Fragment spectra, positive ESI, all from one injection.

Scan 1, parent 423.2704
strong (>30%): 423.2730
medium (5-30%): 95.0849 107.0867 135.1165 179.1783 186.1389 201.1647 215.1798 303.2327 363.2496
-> Ion formula probably C22H40NaO6+. RT = 32.1 min.
Peak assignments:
95.0849: C7H11+
135.1165: C10H15+
201.1647: C15H21+
215.1798: C16H23+
303.2327: C20H31O2+
363.2496: C20H36NaO4+ loss of C2H4O2
423.2730: C22H40NaO6+ precursor

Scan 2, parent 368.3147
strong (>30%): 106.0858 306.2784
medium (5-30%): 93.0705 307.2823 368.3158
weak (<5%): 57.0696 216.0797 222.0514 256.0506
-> Likely formula C22H41NO3 ([M+H]+, ion C22H42NO3+). RT = 32.2 min.
Peak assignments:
57.0696: C4H9+
93.0705: C7H9+
106.0858: C4H12NO2+
306.2784: C20H36NO+ loss of C2H6O2
368.3158: C22H42NO3+ precursor

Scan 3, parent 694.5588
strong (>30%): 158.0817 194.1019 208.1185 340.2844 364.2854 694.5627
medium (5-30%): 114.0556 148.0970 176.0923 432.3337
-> Candidate ion formulas, none certain: C41H76NO7+, score 0.81. The first would be C41H75NO7 as [M+H]+. If C41H76NO7+: fragment formulas: 364.2854 C22H38NO3+, 340.2844 C20H38NO3+, 208.1185 C8H18NO5+, 194.1019 C7H16NO5+, 176.0923 C7H14NO4+, 158.0817 C7H12NO3+, 148.0970 C6H14NO3+, 114.0556 C5H8NO2+. RT = 32.0 min

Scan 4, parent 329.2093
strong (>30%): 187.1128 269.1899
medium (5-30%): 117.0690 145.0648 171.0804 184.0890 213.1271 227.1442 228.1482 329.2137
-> Precursor loses C2H4O2 to 269.1899. RT = 32.4 min

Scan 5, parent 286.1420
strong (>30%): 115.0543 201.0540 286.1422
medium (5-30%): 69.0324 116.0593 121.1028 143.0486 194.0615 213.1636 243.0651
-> Ion formula probably C17H20NO3+. RT = 32.0 min.
Peak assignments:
115.0543: C9H7+
143.0486: C10H7O+
201.0540: C12H9O3+ loss of C5H11N
286.1422: C17H20NO3+ precursor

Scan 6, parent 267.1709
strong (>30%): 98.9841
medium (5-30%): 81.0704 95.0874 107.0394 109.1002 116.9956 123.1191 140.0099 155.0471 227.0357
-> [M+H]+ of C12H27O4P; best candidate, uncertain: Tributyl phosphate, CCCCOP(=O)(OCCCC)OCCCC. RT = 32.4 min.
Chance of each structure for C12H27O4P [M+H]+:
Tributyl phosphate, CCCCOP(=O)(OCCCC)OCCCC (0.56)
Triisobutyl phosphate, CC(C)COP(=O)(OCC(C)C)OCC(C)C (0.04)
none of these (0.40)
Peak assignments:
81.0704: C6H9+
98.9841: H4O4P+
155.0471: C4H12O4P+

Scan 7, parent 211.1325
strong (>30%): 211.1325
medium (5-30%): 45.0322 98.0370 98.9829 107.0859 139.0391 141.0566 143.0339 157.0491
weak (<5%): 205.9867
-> Ion formula probably C12H19O3+. RT = 32.2 min

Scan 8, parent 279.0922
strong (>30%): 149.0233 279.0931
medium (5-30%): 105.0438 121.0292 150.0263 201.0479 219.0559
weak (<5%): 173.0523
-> Ion formula C18H16OP+; adduct and structure open. Much of the strong signal is not assigned to this ion. RT = 32.1 min

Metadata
Source: Stereospermum acuminatissimum
Study design: Dereplication of iridoid-type compounds in an extract of Stereospermum acuminatissimum using GNPS molecular networking.
Data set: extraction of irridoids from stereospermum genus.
